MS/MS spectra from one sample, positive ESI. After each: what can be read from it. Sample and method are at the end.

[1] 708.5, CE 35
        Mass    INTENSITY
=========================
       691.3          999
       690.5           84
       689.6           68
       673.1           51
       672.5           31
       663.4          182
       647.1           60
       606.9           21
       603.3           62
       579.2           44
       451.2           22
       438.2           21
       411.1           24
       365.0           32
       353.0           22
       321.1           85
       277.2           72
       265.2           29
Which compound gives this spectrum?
Best ion formula, uncertain: C36H70NO12+. This spectrum alone may not be enough to confirm it. Retention 89.0 min.

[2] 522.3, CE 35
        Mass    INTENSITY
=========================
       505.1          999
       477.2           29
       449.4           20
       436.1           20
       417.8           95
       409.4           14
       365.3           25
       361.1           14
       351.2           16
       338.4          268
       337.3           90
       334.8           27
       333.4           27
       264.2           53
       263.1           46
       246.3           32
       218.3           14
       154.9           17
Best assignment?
Best ion formula, uncertain: C24H45NO9P+. This spectrum alone may not be enough to confirm it. Retention 88.1 min.

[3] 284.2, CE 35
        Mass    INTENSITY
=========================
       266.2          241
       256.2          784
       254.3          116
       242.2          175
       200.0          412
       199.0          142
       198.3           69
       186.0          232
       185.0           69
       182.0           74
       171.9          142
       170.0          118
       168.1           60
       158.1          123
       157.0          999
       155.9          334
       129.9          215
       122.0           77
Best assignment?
Best ion formula, uncertain: C19H26NO+. This spectrum alone may not be enough to confirm it. Retention 88.2 min.

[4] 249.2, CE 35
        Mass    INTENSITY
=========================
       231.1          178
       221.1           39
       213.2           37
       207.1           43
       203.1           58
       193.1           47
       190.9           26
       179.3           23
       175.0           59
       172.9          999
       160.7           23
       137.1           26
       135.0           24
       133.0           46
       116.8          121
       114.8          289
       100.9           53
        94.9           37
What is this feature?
Best ion formula, uncertain: C13H29O4+. This spectrum alone may not be enough to confirm it. Retention 88.7 min.

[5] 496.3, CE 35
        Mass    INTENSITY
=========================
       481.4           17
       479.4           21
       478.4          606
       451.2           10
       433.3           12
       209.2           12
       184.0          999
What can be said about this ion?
Best ion formula, uncertain: C24H51NO7P+. This spectrum alone may not be enough to confirm it. Retention 88.5 min.

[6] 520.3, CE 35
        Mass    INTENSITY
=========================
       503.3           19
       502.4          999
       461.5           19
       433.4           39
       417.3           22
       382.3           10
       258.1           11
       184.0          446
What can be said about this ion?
Best ion formula, uncertain: C26H51NO7P+. This spectrum alone may not be enough to confirm it. Retention 87.9 min.

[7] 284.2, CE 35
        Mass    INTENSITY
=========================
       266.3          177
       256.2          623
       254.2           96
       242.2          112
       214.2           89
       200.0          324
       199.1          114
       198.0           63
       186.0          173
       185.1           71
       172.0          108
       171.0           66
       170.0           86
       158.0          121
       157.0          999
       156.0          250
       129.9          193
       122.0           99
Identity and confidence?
Best ion formula, uncertain: C19H26NO+. This spectrum alone may not be enough to confirm it. Retention 88.1 min.

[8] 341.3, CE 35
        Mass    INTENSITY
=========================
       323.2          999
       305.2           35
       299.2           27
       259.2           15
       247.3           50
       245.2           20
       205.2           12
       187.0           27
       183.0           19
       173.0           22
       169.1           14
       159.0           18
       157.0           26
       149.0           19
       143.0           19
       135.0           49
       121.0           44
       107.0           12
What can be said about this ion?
Best ion formula, uncertain: C23H33O2+. This spectrum alone may not be enough to confirm it. Retention 87.9 min.

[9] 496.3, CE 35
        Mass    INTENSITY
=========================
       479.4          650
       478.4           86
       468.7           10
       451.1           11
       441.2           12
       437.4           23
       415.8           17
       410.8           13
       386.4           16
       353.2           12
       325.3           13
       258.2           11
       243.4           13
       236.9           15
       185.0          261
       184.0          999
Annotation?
Best ion formula, uncertain: C24H51NO7P+. This spectrum alone may not be enough to confirm it. Retention 88.3 min.

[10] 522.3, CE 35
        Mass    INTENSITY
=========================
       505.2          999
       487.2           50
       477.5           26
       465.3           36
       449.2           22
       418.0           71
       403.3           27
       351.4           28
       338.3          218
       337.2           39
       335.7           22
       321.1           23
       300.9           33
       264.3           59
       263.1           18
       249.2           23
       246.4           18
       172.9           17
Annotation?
Best ion formula, uncertain: C24H45NO9P+. This spectrum alone may not be enough to confirm it. Retention 88.0 min.

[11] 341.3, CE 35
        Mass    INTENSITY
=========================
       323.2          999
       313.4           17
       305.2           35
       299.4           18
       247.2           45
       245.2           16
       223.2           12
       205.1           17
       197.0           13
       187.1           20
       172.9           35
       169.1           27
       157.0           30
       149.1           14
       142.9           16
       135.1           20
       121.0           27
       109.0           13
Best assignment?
Best ion formula, uncertain: C23H33O2+. This spectrum alone may not be enough to confirm it. Retention 88.9 min.

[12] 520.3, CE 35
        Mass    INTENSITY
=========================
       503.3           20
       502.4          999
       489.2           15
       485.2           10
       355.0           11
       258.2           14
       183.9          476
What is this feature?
Best ion formula, uncertain: C26H51NO7P+. This spectrum alone may not be enough to confirm it. Retention 88.7 min.

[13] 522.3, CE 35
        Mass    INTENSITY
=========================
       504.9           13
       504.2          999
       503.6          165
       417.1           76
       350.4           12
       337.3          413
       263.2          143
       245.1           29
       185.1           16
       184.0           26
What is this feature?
Best ion formula, uncertain: C24H45NO9P+. This spectrum alone may not be enough to confirm it. Retention 88.4 min.

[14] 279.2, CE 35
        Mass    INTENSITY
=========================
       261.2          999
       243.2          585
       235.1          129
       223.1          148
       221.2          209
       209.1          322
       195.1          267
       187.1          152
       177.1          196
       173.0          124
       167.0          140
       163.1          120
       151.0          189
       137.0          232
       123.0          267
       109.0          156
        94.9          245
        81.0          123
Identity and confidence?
Best ion formula, uncertain: C18H31O2+. This spectrum alone may not be enough to confirm it. Retention 88.2 min.

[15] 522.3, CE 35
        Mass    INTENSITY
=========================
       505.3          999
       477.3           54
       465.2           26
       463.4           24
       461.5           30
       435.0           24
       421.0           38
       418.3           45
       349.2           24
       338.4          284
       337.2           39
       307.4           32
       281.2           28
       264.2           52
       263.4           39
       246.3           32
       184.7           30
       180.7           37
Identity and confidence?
Best ion formula, uncertain: C24H45NO9P+. This spectrum alone may not be enough to confirm it. Retention 88.7 min.

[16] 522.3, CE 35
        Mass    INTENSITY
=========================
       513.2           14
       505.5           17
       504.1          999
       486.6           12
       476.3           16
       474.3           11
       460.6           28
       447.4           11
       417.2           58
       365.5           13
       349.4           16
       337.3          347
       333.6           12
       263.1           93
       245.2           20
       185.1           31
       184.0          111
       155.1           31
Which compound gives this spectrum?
Best ion formula, uncertain: C24H45NO9P+. This spectrum alone may not be enough to confirm it. Retention 89.0 min.

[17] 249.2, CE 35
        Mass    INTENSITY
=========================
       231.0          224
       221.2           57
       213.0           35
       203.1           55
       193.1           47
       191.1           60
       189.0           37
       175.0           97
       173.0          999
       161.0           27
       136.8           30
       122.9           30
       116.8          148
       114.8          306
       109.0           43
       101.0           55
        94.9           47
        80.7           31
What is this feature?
Best ion formula, uncertain: C13H29O4+. This spectrum alone may not be enough to confirm it. Retention 88.7 min.

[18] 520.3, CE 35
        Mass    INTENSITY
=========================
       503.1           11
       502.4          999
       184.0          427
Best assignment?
Best ion formula, uncertain: C26H51NO7P+. This spectrum alone may not be enough to confirm it. Retention 88.2 min.

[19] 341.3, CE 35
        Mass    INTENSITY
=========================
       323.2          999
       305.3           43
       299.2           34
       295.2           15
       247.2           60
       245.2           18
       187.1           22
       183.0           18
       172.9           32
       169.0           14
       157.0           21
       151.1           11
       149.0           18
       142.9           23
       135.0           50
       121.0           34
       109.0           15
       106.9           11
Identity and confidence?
Best ion formula, uncertain: C23H33O2+. This spectrum alone may not be enough to confirm it. Retention 87.9 min.

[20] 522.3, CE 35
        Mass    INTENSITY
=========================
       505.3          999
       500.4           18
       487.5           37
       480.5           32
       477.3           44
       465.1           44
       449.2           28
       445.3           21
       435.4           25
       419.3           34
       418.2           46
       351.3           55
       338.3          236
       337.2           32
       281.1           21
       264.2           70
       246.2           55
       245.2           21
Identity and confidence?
Tentatively the lipid LPS 18:2 (C24H44NO9P, [M+H]+). This spectrum alone may not be enough to confirm it. Retention 88.5 min.

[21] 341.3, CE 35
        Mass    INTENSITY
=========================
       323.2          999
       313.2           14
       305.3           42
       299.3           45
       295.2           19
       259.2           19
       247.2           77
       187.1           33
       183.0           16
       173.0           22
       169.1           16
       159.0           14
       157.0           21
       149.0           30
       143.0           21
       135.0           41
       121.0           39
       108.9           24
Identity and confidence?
Best ion formula, uncertain: C23H33O2+. This spectrum alone may not be enough to confirm it. Retention 88.5 min.

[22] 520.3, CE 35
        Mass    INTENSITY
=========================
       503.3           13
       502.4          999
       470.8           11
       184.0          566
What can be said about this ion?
Best ion formula, uncertain: C26H51NO7P+. This spectrum alone may not be enough to confirm it. Retention 88.8 min.

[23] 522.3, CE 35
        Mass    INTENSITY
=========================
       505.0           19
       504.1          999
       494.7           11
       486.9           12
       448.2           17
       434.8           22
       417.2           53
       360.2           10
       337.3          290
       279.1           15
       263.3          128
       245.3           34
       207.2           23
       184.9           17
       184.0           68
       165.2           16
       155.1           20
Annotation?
Best ion formula, uncertain: C24H45NO9P+. This spectrum alone may not be enough to confirm it. Retention 88.9 min.

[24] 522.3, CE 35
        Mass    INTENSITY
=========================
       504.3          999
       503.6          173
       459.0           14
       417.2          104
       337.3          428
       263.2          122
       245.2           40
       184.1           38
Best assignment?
Best ion formula, uncertain: C24H45NO9P+. This spectrum alone may not be enough to confirm it. Retention 88.5 min.

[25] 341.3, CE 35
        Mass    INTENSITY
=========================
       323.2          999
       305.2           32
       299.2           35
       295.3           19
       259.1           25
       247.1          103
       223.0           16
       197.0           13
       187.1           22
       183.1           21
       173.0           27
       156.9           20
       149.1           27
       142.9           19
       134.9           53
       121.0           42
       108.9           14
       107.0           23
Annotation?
Best ion formula, uncertain: C23H33O2+. This spectrum alone may not be enough to confirm it. Retention 88.3 min.

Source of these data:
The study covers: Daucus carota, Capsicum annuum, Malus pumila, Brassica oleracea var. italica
MS platform: LTQ-FT (Thermo Fisher Scientific)
Sample metadata: organism: Daucus carota; tissue: root; isolate: KDRI2022_SE62_KP003
Data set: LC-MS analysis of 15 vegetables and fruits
